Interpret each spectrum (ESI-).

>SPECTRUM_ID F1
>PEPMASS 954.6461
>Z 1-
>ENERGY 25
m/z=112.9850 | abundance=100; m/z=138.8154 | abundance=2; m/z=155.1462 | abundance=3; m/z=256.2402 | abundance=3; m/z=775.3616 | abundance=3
Ion formula probably C50H94NNaO12P-. This ion alone may not settle the call. Estimated probability 0.54. tR 12.9 min.
Assigned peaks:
  112.9850 = C2H2NaO4-

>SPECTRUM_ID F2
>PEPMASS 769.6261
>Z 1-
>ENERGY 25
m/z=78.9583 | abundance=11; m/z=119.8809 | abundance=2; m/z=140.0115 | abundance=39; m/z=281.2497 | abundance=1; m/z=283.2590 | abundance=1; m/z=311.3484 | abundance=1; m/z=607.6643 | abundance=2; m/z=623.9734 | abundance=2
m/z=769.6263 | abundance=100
Probably PE-Cer 42:2;O2, C44H87N2O6P, as [M-H]-. Estimated probability 0.72. tR 12.9 min.
Assigned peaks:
  140.0115 = C2H7NO4P-
  769.6263 = C44H86N2O6P- (precursor)

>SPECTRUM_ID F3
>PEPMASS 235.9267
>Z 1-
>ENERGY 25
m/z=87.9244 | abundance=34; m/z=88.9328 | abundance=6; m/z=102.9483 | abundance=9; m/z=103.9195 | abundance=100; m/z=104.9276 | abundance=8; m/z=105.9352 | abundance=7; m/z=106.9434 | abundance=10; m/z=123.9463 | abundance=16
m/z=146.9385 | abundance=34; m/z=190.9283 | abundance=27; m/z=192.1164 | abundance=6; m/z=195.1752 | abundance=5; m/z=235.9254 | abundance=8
Reads as inorganic or metal-containing ion. Estimated probability 0.80. tR 13.0 min.

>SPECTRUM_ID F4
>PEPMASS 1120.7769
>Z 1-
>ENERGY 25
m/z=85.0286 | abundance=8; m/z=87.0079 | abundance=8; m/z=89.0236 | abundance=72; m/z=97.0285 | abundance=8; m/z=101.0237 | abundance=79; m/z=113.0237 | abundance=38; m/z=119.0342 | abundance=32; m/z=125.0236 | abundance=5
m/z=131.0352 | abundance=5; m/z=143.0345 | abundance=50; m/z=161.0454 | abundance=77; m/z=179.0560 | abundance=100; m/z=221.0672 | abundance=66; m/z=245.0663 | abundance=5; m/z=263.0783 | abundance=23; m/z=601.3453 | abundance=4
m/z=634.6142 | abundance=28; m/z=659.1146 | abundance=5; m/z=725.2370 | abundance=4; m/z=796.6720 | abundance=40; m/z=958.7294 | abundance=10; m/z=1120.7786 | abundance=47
[M-H]- of C59H111NO18; a weak lead is CCCCCCCCCCCCCCC=CC(O)C(COC1OC(COC2OC(CO)C(OC3OC(CO)C(O)C(O)C3O)C(O)C2O)C(O)C(O)C1O)NC(=O)CCCCCCCCCCCCCCCCCCCCC or something close to it. Likely class: Sphingolipids. Estimated probability 0.53. tR 13.0 min.
Assigned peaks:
  131.0352 = C5H7O4-
  143.0345 = C6H7O4-
  161.0454 = C6H9O5-
  179.0560 = C6H11O6-
  221.0672 = C8H13O7-
  263.0783 = C10H15O8-
  796.6720 = C47H90NO8-
  1120.7786 = C59H110NO18- (precursor)
Ranked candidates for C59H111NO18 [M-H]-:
  CCCCCCCCCCCCCCC=CC(O)C(COC1OC(COC2OC(CO)C(OC3OC(CO)C(O)C(O)C3O)C(O)C2O)C(O)C(O)C1O)NC(=O)CCCCCCCCCCCCCCCCCCCCC: 0.10
  CCCCCCCCCCCCCC=CC(O)C(COC1OC(CO)C(OC2OC(CO)C(OC3OC(CO)C(O)C(O)C3O)C(O)C2O)C(O)C1O)NC(=O)CCCCCCCCCCCCCCCCCCCCCC: 0.08
  CCCCCCCCCCCCCCCCCCCCCC(=O)NC(COC1OC(COC2OC(COC3OC(CO)C(O)C(O)C3O)C(O)C(O)C2O)C(O)C(O)C1O)C(O)C=CCCCCCCCCCCCC(C)C: 0.07
  CCCCCCCCCCCCCC=CC(O)C(COC1OC(COC2OC(COC3OC(CO)C(O)C(O)C3O)C(O)C(O)C2O)C(O)C(O)C1O)NC(=O)CCCCCCCCCCCCCCCCCCCCCC (in silico): 0.04
  none of these: 0.71

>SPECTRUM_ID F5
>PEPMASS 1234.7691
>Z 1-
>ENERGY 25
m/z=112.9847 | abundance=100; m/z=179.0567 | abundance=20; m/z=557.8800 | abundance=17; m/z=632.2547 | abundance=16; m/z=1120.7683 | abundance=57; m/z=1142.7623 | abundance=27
Ion formula probably C61H113NNaO22-. This ion alone may not settle the call. tR 13.0 min.

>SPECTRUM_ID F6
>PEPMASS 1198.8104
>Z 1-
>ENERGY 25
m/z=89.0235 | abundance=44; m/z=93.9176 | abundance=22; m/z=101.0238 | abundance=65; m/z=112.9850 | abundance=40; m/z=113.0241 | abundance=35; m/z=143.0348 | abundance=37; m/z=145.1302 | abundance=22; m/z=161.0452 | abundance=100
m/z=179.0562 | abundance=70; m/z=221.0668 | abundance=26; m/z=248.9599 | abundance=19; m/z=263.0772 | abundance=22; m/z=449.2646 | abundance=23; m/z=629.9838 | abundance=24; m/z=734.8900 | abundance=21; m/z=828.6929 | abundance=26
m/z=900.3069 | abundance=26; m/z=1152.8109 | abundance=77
Ion formula probably C61H116NO21-. Estimated probability 0.67. tR 13.0 min.
Assigned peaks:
  101.0238 = C4H5O3-
  113.0241 = C5H5O3-
  143.0348 = C6H7O4-
  161.0452 = C6H9O5-
  179.0562 = C6H11O6-
  221.0668 = C8H13O7-
  263.0772 = C10H15O8-

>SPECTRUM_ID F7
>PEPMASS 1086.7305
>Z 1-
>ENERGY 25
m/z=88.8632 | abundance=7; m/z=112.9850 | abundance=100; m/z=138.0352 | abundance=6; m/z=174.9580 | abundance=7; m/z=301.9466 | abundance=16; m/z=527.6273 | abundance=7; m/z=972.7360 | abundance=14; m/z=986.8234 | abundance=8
Ion formula probably C56H105NNaO17-. This ion alone may not settle the call. tR 13.0 min.

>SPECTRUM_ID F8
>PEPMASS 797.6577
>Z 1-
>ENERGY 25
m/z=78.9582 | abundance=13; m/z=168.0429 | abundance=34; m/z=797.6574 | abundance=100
Probably SM 41:2;O2, C46H91N2O6P, as [M-H]-. Estimated probability 0.88. tR 13.0 min.
Assigned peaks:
  168.0429 = C4H11NO4P-
  797.6574 = C46H90N2O6P- (precursor)

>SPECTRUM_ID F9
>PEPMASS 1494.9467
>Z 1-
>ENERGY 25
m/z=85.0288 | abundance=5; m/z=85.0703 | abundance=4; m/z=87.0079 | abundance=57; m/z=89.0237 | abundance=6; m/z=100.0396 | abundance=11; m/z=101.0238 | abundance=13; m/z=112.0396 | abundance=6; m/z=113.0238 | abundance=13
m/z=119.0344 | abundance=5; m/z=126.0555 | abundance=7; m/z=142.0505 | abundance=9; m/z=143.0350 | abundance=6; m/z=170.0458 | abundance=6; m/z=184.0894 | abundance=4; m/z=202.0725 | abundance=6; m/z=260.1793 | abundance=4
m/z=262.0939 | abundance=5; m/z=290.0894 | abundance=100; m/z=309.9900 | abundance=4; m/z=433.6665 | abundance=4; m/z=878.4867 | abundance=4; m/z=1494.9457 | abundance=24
[M-H]- of C75H137N3O26; a weak lead is GM2 d20:1/24:0, CCCCCCCCCCCCCCCC=CC(O)C(COC1OC(CO)C(OC2OC(CO)C(OC3OC(CO)C(O)C(O)C3NC(C)=O)C(OC3(C(=O)O)CC(O)C(NC(C)=O)C(C(O)C(O)CO)O3)C2O)C(O)C1O)NC(=O)CCCCCCCCCCCCCCCCCCCCCCC or something close to it. Estimated probability 0.51. tR 13.0 min.
Assigned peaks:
  101.0238 = C4H5O3-
  113.0238 = C3H3N3O2-•
  126.0555 = C6H8NO2-
  142.0505 = C6H8NO3-
  143.0350 = C6H7O4-
  170.0458 = C7H8NO4-
  202.0725 = C8H12NO5-
  262.0939 = C10H16NO7-
  290.0894 = C11H16NO8-
  309.9900 = C4H8NO15-
  1494.9457 = C75H136N3O26- (precursor)
Ranked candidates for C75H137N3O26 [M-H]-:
  GM2 d18:1/26:0, CCCCCCCCCCCCCC=CC(O)C(COC1OC(CO)C(OC2OC(CO)C(OC3OC(CO)C(O)C(O)C3NC(C)=O)C(OC3(C(=O)O)CC(O)C(NC(C)=O)C(C(O)C(O)CO)O3)C2O)C(O)C1O)NC(=O)CCCCCCCCCCCCCCCCCCCCCCCCC: 0.30
  GM2 d20:1/24:0, CCCCCCCCCCCCCCCC=CC(O)C(COC1OC(CO)C(OC2OC(CO)C(OC3OC(CO)C(O)C(O)C3NC(C)=O)C(OC3(C(=O)O)CC(O)C(NC(C)=O)C(C(O)C(O)CO)O3)C2O)C(O)C1O)NC(=O)CCCCCCCCCCCCCCCCCCCCCCC: 0.14
  none of these: 0.56

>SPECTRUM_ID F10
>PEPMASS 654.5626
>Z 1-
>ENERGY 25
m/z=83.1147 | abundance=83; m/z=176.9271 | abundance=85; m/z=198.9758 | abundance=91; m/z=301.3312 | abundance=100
The ion is C40H77ClNO3-. This ion alone may not settle the call. Some main peaks are unassigned, so the spectrum may be mixed. tR 13.0 min.

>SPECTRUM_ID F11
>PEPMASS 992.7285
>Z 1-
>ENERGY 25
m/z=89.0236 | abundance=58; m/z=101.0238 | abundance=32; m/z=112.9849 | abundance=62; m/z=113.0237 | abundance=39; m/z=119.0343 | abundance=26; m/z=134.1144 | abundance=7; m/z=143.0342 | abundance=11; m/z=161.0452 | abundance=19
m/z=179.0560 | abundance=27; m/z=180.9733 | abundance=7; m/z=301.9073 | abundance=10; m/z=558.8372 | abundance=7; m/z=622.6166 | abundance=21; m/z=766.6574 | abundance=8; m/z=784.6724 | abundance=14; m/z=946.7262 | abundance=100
The ion is C53H102NO15-. tR 13.1 min.

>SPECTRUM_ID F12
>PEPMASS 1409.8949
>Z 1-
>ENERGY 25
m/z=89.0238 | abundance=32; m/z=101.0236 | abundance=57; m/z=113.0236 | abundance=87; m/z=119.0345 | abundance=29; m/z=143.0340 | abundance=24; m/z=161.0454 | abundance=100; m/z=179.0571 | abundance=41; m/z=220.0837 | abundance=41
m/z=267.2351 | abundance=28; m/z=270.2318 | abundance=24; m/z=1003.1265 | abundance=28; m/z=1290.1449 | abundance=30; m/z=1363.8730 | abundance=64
Ion formula probably C71H129N2O25-. tR 13.1 min.

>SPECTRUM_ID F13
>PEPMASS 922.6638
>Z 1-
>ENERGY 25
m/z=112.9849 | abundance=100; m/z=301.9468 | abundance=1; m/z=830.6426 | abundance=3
Ion formula probably C50H91F3NO10-. This ion alone may not settle the call. tR 13.1 min.

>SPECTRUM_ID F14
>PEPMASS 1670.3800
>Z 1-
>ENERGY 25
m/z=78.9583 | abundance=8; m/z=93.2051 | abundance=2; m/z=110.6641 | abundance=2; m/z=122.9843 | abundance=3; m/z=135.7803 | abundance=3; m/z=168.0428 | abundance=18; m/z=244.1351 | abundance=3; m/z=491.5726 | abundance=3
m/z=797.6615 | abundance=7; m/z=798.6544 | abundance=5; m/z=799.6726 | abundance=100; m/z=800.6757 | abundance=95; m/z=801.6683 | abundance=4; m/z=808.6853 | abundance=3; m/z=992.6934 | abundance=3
Ion formula probably C100H185N2O16-. This ion alone may not settle the call. Some main peaks are unassigned, so the spectrum may be mixed. tR 13.1 min.

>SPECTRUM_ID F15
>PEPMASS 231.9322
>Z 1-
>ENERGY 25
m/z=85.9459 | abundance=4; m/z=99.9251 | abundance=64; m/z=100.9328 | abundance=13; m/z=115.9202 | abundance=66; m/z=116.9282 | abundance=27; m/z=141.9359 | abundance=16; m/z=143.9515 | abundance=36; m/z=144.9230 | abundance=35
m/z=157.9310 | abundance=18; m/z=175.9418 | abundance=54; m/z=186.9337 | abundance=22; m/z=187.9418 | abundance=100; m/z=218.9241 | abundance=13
Reads as inorganic or metal-containing ion. Estimated probability 0.80. tR 13.1 min.

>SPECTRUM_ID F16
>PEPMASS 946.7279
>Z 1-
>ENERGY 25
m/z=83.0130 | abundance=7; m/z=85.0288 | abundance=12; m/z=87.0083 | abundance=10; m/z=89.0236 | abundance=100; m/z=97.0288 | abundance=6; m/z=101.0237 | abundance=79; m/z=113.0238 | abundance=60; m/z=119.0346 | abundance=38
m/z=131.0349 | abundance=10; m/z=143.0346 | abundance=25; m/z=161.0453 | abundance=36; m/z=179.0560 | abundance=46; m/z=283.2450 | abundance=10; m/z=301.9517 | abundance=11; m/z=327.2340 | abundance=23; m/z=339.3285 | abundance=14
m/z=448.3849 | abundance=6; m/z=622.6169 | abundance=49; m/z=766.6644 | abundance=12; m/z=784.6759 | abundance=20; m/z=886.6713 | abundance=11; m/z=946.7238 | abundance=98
Precursor loses C6H10O5 to 784.6759, C6H12O6 to 766.6644. tR 13.1 min.

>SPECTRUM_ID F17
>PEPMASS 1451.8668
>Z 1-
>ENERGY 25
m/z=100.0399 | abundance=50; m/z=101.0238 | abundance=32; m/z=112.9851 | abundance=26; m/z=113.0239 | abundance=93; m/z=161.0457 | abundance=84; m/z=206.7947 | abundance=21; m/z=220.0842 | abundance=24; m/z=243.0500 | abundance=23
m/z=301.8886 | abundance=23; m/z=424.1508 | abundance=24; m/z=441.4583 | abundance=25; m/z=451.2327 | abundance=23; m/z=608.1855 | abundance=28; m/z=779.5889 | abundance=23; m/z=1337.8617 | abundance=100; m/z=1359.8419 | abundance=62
[M+CF3COO]- of C68H126N2O23; a weak lead is GA1 d20:1/22:0, CCCCCCCCCCCCCCCC=CC(O)C(COC1OC(CO)C(OC2OC(CO)C(OC3OC(CO)C(O)C(OC4OC(CO)C(O)C(O)C4O)C3NC(C)=O)C(O)C2O)C(O)C1O)NC(=O)CCCCCCCCCCCCCCCCCCCCC or something close to it. Likely class: Sphingolipids. This ion alone may not settle the call. Estimated probability 0.52. tR 13.1 min.
Assigned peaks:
  100.0399 = C4H6NO2-
  101.0238 = C4H5O3-
  112.9851 = C2F3O2-
  113.0239 = C5H5O3-
  161.0457 = C6H9O5-
  220.0842 = C8H14NO6-
  243.0500 = C8H10F3O5-

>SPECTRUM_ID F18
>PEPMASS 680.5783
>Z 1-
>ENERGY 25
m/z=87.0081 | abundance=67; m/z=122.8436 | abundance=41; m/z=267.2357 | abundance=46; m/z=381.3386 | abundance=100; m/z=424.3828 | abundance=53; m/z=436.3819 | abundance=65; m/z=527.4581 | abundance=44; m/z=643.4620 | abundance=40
Tentatively the lipid Cer 42:3;O2 (C42H79NO3, [M+Cl]-). This ion alone may not settle the call. Estimated probability 0.61. tR 13.1 min.
Assigned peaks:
  87.0081 = C3H3O3-
  381.3386 = C24H45O3-
  436.3819 = C27H50NO3-

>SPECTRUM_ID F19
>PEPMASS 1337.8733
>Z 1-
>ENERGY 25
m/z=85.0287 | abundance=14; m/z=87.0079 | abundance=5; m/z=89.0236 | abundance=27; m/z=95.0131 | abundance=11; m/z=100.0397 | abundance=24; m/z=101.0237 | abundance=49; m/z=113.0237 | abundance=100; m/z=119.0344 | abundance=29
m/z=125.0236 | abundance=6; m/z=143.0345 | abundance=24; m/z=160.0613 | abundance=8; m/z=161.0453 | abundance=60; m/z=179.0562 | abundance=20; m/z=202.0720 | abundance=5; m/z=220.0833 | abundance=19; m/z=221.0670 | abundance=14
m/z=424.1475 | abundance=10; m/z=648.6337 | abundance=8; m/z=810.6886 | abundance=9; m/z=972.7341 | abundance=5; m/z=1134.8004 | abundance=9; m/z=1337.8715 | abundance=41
The ion is C68H125N2O23-. tR 13.1 min.

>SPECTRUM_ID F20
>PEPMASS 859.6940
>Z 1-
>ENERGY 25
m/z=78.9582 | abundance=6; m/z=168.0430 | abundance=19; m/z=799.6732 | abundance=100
Ion C48H96N2O8P-, likely [M+HCOO]- of C47H95N2O6P; structure open. Estimated probability 0.90. tR 13.1 min.
Assigned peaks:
  168.0430 = C4H11NO4P-
  799.6732 = C46H92N2O6P- loss of C2H4O2

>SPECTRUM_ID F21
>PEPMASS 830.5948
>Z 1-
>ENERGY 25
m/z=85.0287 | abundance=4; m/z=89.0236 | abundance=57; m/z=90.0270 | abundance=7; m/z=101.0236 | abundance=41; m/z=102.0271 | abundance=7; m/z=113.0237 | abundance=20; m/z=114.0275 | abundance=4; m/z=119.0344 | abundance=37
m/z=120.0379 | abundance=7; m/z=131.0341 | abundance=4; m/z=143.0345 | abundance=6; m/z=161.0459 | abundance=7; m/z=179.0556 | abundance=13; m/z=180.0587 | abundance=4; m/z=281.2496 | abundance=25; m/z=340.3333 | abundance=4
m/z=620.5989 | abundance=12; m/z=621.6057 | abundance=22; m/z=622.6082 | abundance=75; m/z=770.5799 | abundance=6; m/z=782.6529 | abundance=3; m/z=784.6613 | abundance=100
The ion is C45H85NO10P-. A better scan would help confirm this. The spectrum may be mixed. tR 13.2 min.

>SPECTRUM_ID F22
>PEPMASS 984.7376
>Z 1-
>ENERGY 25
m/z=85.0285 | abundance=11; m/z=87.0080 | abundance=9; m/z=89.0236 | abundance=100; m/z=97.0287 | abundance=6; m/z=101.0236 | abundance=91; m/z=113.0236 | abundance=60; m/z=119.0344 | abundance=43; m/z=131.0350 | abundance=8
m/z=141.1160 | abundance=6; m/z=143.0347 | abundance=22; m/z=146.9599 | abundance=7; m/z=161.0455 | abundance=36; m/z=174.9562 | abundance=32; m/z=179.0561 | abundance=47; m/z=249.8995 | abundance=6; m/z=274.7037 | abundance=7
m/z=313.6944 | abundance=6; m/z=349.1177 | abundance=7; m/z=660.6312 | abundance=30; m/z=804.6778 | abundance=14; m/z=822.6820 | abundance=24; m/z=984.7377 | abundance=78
The ion is C55H102NO13-. tR 13.2 min.

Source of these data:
Organism: Homo sapiens
Mass spectrometer: ABI Sciex 6600 TripleTOF
Study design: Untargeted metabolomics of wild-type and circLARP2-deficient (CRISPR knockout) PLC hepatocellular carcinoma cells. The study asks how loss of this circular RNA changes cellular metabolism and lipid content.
Sample metadata: strain: PLC/PRF/5 (PLC) hepatocellular carcinoma cell line; genotype: circLARP2 knockout; material: Cultured cells; chromatography: HILIC; ACQUITY UPLC BEH Amide (100 x 2.1mm,1.7um)
Project: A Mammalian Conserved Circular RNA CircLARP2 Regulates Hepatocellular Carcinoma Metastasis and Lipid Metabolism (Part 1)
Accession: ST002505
